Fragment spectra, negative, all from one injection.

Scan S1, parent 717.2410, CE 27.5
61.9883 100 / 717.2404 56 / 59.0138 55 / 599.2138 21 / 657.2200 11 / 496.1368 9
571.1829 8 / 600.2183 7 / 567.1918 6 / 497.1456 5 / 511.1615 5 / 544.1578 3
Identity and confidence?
Precursor loses C2H4O2 to 657.2200. Low-mass fragments fit 59.0138 C2H3O2-.

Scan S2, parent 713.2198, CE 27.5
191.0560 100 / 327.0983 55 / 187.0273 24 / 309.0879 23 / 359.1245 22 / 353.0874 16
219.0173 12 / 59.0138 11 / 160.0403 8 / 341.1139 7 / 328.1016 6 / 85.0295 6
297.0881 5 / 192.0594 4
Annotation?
Low-mass fragments fit 85.0295 C4H5O2-, 59.0138 C2H3O2-. Ranked ion formulas (unconfirmed): C34H37N2O15-, score 0.49.

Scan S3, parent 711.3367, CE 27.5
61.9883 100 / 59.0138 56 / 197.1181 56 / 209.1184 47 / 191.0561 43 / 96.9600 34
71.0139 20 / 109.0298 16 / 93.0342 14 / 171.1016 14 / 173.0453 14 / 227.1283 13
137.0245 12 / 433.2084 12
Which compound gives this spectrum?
Low-mass fragments fit 109.0298 C6H5O2-, 71.0139 C3H3O2-, 59.0138 C2H3O2-.

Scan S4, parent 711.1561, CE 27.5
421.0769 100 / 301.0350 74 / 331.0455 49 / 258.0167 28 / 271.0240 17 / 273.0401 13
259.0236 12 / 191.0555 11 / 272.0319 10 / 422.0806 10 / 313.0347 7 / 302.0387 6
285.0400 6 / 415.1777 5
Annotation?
C34H31O17-; most likely C34H32O17 as [M-H]-. No structure assigned.
Assigned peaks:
331.0455 C16H11O8-
301.0350 C15H9O7-
285.0400 C15H9O6-
273.0401 C14H9O6-
191.0555 C7H11O6-

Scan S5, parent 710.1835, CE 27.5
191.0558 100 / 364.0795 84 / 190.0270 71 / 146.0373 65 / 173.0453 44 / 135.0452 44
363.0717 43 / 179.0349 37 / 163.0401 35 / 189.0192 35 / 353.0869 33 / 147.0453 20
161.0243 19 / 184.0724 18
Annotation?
Ranked ion formulas (unconfirmed): C33H32N3O15-, score 0.28.

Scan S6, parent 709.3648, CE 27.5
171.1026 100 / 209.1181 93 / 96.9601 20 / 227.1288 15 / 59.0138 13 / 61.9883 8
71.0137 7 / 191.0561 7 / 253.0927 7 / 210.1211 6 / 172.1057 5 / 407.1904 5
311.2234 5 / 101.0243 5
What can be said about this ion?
Low-mass fragments fit 171.1026 C9H15O3-, 71.0137 C3H3O2-, 59.0138 C2H3O2-.

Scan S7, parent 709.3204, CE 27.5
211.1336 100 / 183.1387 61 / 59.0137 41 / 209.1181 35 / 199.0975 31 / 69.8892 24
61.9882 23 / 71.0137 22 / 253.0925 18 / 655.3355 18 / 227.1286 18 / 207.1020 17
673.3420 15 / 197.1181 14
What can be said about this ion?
Low-mass fragments fit 71.0137 C3H3O2-, 59.0137 C2H3O2-.

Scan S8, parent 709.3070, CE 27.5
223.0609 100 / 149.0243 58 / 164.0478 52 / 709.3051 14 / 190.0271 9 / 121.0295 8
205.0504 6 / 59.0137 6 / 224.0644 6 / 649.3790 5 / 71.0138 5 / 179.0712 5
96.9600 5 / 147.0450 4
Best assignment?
C35H49O15-; most likely C35H50O15 as [M-H]-. No structure assigned.
Assigned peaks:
709.3051 precursor
223.0609 C11H11O5-
205.0504 C11H9O4-
179.0712 C10H11O3-
164.0478 C9H8O3-•
149.0243 C8H5O3-
147.0450 C9H7O2-
121.0295 C7H5O2-
71.0138 C3H3O2-
59.0137 C2H3O2-

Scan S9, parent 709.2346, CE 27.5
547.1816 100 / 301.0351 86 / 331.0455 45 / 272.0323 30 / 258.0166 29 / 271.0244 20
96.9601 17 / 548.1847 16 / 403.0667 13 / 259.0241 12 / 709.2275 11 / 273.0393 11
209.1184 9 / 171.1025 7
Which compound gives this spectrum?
Ion formula probably C33H41O17-.
Assigned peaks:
547.1816 C27H31O12-
403.0667 C19H15O10-
331.0455 C16H11O8-
301.0351 C15H9O7-
272.0323 C14H8O6-•
209.1184 C12H17O3-
171.1025 C9H15O3-

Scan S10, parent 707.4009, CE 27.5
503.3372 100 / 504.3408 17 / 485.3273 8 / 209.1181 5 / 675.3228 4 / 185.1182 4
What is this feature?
Tentatively CC(=O)OCC1OC(OC(=O)C23CCC(C)C(C)(O)C2C2=CCC4C5(C)CC(O)C(O)C(C)(CO)C5CCC4(C)C2(C)CC3)C(O)C(O)C1O or a related isomer (C38H60O12, [M-H]-). Likely class: Prenol lipids.
Assigned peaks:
503.3372 C30H47O6-
485.3273 C30H45O5-
209.1181 C12H17O3-
Candidates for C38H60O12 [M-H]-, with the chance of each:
CC(=O)OCC1OC(OC(=O)C23CCC(C)C(C)(O)C2C2=CCC4C5(C)CC(O)C(O)C(C)(CO)C5CCC4(C)C2(C)CC3)C(O)C(O)C1O: 0.10
none of these: 0.90

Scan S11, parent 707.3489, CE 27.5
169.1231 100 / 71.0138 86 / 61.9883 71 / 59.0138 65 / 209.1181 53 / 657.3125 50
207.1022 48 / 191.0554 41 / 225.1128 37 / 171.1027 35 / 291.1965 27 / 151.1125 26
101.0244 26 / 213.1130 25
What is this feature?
Ion formula probably C33H55O16-.
Assigned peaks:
657.3125 C32H49O14- (CH6O2 lost)
291.1965 C18H27O3-
225.1128 C12H17O4-
213.1130 C11H17O4-
209.1181 C12H17O3-
207.1022 C12H15O3-
171.1027 C9H15O3-
169.1231 C10H17O2-
151.1125 C10H15O-
101.0244 C4H5O3-
71.0138 C3H3O2-
59.0138 C2H3O2-

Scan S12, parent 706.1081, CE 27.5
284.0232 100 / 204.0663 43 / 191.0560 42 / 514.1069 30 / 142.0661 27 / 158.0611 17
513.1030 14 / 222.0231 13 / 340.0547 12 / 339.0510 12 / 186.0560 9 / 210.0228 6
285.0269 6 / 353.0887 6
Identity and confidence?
Low-mass fragments fit 158.0611 C10H8NO-, 142.0661 C10H8N-.

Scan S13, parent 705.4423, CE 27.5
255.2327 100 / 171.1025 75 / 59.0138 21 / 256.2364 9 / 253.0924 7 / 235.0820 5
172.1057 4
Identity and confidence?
Ion formula probably C36H65O13-.
Assigned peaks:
255.2327 C16H31O2-
253.0924 C9H17O8-
235.0820 C9H15O7-
171.1025 C9H15O3-
59.0138 C2H3O2-

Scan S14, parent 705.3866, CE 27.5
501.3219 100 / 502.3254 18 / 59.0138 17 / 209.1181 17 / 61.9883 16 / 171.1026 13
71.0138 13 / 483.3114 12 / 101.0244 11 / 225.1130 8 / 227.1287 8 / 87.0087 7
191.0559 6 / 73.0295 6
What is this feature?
Low-mass fragments fit 171.1026 C9H15O3-, 101.0244 C4H5O3-, 87.0087 C3H3O3-, 73.0295 C3H5O2-, 71.0138 C3H3O2-, 59.0138 C2H3O2-. Ranked ion formulas (unconfirmed): C39H53N4O8-, score 0.09.

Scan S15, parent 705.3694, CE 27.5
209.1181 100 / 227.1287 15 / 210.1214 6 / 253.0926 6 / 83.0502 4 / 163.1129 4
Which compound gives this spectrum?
Ion formula probably C34H57O15-.
Assigned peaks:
253.0926 C9H17O8-
227.1287 C12H19O4-
209.1181 C12H17O3-
83.0502 C5H7O-

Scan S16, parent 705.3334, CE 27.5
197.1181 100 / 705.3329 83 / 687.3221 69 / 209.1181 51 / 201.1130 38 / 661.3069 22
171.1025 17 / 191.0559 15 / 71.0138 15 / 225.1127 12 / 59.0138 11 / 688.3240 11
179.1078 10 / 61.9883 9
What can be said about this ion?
Ion formula probably C33H53O16-.
Assigned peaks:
705.3329 precursor
661.3069 C31H49O15- (C2H4O lost)
225.1127 C12H17O4-
209.1181 C12H17O3-
201.1130 C10H17O4-
197.1181 C11H17O3-
191.0559 C7H11O6-
179.1078 C11H15O2-
171.1025 C9H15O3-
71.0138 C3H3O2-
59.0138 C2H3O2-

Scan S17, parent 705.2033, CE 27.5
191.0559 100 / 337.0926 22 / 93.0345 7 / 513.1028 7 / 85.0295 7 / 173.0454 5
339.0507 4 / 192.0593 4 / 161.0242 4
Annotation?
Ion formula probably C33H37O17-.
Assigned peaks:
339.0507 C18H11O7-
337.0926 C16H17O8-
191.0559 C7H11O6-
173.0454 C7H9O5-
93.0345 C6H5O-
85.0295 C4H5O2-

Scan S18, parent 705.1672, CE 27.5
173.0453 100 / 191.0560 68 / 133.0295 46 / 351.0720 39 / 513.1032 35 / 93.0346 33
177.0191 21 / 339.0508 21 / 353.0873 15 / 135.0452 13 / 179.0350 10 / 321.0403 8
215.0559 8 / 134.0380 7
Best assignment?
Ion formula probably C32H33O18-.
Assigned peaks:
513.1032 C25H21O12-
353.0873 C16H17O9-
351.0720 C16H15O9-
339.0508 C18H11O7-
215.0559 C9H11O6-
191.0560 C7H11O6-
179.0350 C9H7O4-
177.0191 C9H5O4-
173.0453 C7H9O5-
135.0452 C8H7O2-
133.0295 C8H5O2-
93.0346 C6H5O-

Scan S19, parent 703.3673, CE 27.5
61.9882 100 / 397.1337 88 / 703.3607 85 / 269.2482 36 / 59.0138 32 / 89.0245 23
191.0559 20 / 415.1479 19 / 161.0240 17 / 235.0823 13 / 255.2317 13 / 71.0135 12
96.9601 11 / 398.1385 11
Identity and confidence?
Low-mass fragments fit 89.0245 C3H5O3-, 71.0135 C3H3O2-, 59.0138 C2H3O2-. Often a marker: 89.0245 (lactate); isomers are possible.

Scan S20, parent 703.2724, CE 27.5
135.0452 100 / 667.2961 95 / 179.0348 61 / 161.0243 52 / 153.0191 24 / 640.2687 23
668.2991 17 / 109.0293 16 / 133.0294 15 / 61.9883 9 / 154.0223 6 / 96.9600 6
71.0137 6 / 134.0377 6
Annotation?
Precursor loses HCl to 667.2961. Low-mass fragments fit 109.0293 C6H5O2-, 71.0137 C3H3O2-.

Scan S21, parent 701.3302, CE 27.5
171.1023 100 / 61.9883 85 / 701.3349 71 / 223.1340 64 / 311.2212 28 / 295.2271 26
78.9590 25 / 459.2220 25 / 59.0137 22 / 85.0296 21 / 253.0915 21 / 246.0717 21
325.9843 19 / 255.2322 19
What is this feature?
Low-mass fragments fit 85.0296 C4H5O2-, 59.0137 C2H3O2-.

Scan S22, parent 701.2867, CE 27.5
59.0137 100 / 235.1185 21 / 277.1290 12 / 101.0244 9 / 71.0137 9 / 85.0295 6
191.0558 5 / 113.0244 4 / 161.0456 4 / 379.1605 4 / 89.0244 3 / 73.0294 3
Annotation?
Ion formula probably C29H49O19-.
Assigned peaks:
379.1605 C16H27O10-
277.1290 C12H21O7-
235.1185 C10H19O6-
191.0558 C7H11O6-
161.0456 C6H9O5-
113.0244 C5H5O3-
101.0244 C4H5O3-
85.0295 C4H5O2-
71.0137 C3H3O2-
59.0137 C2H3O2-

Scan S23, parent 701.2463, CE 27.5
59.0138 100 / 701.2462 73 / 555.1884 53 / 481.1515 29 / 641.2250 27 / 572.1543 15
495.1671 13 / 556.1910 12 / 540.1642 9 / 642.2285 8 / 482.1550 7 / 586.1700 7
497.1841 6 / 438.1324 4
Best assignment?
Precursor loses C2H4O2 to 641.2250, C6H10O4 to 555.1884. Ranked ion formulas (unconfirmed): C34H39F2N4O8S-, score 0.81. The first would be C34H40F2N4O8S as [M-H]-. Assuming C34H39F2N4O8S-: peaks explained: 641.2250 C32H35F2N4O6S-, 572.1543 C32H27FNO6S-, 59.0138 C2H3O2-.

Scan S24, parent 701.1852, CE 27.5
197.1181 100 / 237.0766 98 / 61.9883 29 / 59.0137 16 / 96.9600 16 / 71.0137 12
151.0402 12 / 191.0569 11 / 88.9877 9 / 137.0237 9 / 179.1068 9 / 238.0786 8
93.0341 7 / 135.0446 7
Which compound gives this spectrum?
Ion formula probably C31H38ClO16-.
Assigned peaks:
237.0766 C12H13O5-
197.1181 C11H17O3-
191.0569 C7H11O6-
151.0402 C8H7O3-
137.0237 C7H5O3-
135.0446 C8H7O2-
93.0341 C6H5O-
88.9877 C2HO4-
71.0137 C3H3O2-
59.0137 C2H3O2-

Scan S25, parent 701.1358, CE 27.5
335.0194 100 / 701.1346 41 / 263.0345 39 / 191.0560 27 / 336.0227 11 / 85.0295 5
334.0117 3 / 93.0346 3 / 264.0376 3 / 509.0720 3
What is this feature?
Ion formula probably C32H29O18-.
Assigned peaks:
701.1346 precursor
191.0560 C7H11O6-
85.0295 C4H5O2-

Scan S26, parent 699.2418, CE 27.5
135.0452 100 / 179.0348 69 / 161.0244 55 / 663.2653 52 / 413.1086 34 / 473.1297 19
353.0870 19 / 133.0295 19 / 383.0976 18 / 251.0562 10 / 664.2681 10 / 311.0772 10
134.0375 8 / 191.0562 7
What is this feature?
Precursor loses HCl to 663.2653.

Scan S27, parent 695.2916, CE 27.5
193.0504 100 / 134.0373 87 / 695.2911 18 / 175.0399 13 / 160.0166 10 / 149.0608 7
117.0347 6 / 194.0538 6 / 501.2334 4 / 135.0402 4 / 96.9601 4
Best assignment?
Ion formula probably C34H47O15-.
Assigned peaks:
695.2911 precursor
193.0504 C10H9O4-
175.0399 C10H7O3-
149.0608 C9H9O2-
134.0373 C8H6O2-•
117.0347 C8H5O-

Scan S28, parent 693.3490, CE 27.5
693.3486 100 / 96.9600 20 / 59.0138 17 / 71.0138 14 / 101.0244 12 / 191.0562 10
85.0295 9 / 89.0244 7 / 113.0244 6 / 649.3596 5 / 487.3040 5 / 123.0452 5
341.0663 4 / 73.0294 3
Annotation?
Ion formula probably C36H53O13-.
Assigned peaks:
693.3486 precursor
649.3596 C35H53O11- (CO2 lost)
341.0663 C18H13O7-
191.0562 C7H11O6-
123.0452 C7H7O2-
113.0244 C5H5O3-
101.0244 C4H5O3-
89.0244 C3H5O3-
85.0295 C4H5O2-
73.0294 C3H5O2-
71.0138 C3H3O2-
59.0138 C2H3O2-

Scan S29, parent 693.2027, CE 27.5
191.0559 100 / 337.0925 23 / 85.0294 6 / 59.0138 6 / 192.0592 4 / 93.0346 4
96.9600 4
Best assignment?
Ion formula probably C32H37O17-.
Assigned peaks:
337.0925 C16H17O8-
191.0559 C7H11O6-
85.0294 C4H5O2-
59.0138 C2H3O2-

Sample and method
Organism listed for the study: Coffea arabica
MS platform: Q Exactive
Project: Reference metabolome of Coffea arabica, several tissues, redundant spectra removed
